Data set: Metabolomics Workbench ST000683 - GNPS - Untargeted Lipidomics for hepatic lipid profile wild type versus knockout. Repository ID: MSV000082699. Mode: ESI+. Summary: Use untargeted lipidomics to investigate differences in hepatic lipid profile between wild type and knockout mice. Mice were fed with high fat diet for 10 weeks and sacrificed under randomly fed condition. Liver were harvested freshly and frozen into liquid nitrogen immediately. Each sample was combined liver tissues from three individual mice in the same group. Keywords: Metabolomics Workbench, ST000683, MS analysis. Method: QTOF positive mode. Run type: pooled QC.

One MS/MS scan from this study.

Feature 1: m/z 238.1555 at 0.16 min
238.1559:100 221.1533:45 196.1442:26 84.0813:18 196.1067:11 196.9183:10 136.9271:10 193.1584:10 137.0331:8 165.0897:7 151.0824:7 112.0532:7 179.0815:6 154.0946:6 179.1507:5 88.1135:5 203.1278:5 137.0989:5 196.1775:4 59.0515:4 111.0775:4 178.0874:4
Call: Precursor loses C2H2O to 196.1442, C3H9N to 179.0815. Small ions: 84.0813 C5H10N+. Formula candidates: C12H20N3O2+ (score 0.08, explains 51%).
